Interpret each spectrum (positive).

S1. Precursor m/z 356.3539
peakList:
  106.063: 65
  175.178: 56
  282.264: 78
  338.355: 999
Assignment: Ion formula probably C22H46NO2+. Much of the strong signal is not assigned to this ion. RT = 618 s

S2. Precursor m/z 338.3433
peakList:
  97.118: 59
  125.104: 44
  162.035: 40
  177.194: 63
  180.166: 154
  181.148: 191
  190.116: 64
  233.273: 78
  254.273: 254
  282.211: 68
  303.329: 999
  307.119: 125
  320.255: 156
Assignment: Ion formula probably C22H44NO+. A better scan would help confirm this. Much of the strong signal is not assigned to this ion. RT = 651 s

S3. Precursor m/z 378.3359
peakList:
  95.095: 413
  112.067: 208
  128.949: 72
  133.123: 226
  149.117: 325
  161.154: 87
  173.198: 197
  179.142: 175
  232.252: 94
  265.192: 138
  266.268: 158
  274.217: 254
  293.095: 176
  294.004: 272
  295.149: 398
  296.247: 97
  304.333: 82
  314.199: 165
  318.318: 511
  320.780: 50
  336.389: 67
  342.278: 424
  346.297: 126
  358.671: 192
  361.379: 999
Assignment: Ion formula C22H45NNaO2+; adduct and structure open. Another ion of the same compound would help confirm this. Much of the strong signal is not assigned to this ion. RT = 643 s

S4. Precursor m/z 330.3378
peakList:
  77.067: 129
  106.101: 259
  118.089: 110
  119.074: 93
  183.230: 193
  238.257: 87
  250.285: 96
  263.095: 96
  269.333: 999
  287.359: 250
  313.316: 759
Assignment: Ion formula probably C20H44NO2+. Much of the strong signal is not assigned to this ion. RT = 636 s

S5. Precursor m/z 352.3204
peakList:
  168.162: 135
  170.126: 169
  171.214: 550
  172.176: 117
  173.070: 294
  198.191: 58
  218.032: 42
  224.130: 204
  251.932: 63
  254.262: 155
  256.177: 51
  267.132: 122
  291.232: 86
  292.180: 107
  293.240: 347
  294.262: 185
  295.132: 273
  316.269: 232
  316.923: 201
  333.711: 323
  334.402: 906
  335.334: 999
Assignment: Ion formula probably C20H43NNaO2+. Another ion of the same compound would help confirm this. Much of the strong signal is not assigned to this ion. RT = 615 s

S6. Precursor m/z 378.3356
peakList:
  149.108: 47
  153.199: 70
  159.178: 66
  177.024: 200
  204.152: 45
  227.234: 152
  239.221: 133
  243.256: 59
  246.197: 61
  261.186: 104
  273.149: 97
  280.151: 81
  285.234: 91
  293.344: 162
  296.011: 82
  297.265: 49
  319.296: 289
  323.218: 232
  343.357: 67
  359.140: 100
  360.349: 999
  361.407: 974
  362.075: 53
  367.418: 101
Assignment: Ion formula C22H45NNaO2+; adduct and structure open. Another ion of the same compound would help confirm this. Much of the strong signal is not assigned to this ion. RT = 655 s

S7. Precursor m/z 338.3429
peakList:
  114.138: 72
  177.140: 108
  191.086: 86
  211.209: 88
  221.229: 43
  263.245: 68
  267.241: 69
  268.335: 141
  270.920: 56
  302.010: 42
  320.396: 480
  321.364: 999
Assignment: Ion formula probably C22H44NO+. A better scan would help confirm this. Much of the strong signal is not assigned to this ion. RT = 621 s

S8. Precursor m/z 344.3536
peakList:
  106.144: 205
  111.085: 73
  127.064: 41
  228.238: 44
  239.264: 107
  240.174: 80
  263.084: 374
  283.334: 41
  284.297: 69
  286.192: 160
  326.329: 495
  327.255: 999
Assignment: Ion formula probably C21H46NO2+. Much of the strong signal is not assigned to this ion. RT = 646 s

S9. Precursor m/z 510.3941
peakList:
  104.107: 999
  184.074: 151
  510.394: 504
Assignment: Probably LPC O-18:0, C26H56NO6P, as [M+H]+. Confidence 0.75. RT = 613 s.
Annotated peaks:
- 510.394 C26H57NO6P+ (precursor)
- 184.074 C5H15NO4P+
- 104.107 C5H14NO+

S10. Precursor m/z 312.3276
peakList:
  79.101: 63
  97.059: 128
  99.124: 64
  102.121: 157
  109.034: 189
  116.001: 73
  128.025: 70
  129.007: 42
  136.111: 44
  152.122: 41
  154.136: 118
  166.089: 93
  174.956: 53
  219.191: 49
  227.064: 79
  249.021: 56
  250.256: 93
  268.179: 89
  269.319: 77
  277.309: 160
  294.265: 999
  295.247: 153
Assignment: Ion formula C20H42NO+; adduct and structure open. A better scan would help confirm this. Much of the strong signal is not assigned to this ion. RT = 644 s

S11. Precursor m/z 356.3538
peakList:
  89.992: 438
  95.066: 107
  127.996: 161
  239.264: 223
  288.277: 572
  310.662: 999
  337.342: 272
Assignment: Ion formula C22H46NO2+; adduct and structure open. RT = 638 s

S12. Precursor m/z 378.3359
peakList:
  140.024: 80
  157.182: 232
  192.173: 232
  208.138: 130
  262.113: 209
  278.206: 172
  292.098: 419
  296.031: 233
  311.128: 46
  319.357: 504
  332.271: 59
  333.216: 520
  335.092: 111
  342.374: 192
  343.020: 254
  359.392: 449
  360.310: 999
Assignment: Ion formula probably C22H45NNaO2+. Another ion of the same compound would help confirm this. Much of the strong signal is not assigned to this ion. RT = 614 s

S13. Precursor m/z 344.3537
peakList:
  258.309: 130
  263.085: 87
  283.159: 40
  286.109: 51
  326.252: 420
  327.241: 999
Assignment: Ion formula C21H46NO2+; adduct and structure open. A better scan would help confirm this. Much of the strong signal is not assigned to this ion. RT = 626 s

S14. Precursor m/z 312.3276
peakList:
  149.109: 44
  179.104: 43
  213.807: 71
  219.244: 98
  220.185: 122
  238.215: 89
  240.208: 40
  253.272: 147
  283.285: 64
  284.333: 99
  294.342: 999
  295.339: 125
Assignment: Ion formula probably C20H42NO+. A better scan would help confirm this. Much of the strong signal is not assigned to this ion. RT = 623 s

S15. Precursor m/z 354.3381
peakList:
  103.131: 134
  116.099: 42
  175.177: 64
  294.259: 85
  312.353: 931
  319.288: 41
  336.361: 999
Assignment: Ion formula probably C22H44NO2+. A better scan would help confirm this. Much of the strong signal is not assigned to this ion. RT = 630 s

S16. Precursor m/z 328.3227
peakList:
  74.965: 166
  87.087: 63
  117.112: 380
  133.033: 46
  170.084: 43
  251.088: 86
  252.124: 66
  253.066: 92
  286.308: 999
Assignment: Ion formula C20H42NO2+; adduct and structure open. A better scan would help confirm this. RT = 625 s

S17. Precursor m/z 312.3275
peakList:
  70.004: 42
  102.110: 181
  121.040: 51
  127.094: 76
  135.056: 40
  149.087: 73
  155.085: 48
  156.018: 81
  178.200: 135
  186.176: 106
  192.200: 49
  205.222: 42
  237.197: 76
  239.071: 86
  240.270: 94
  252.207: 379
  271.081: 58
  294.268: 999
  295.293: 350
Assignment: Ion formula probably C20H42NO+. A better scan would help confirm this. Much of the strong signal is not assigned to this ion. RT = 614 s

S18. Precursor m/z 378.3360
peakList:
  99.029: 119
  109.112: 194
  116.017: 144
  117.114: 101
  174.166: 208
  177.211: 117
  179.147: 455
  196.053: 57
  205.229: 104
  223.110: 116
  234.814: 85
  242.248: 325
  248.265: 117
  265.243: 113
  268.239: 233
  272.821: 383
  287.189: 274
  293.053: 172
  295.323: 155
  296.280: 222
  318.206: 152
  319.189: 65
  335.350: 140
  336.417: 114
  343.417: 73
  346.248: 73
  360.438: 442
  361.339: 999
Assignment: Ion formula C22H45NNaO2+; adduct and structure open. Another ion of the same compound would help confirm this. Much of the strong signal is not assigned to this ion. RT = 624 s

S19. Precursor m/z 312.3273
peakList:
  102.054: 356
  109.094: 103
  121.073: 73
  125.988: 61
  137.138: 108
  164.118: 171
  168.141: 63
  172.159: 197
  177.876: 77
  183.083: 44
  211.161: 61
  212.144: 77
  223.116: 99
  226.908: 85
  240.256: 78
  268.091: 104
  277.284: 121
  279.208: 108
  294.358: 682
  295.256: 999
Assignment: Ion formula probably C20H42NO+. A better scan would help confirm this. Much of the strong signal is not assigned to this ion. RT = 634 s

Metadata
Organism or sample type: Homo sapiens
Mass spectrometer: LTQ Orbitrap Velos
Time: 48 h
Treatment: viral protein NSP13 plasmid
Material: cells
Strain: HEK293T
Dataset: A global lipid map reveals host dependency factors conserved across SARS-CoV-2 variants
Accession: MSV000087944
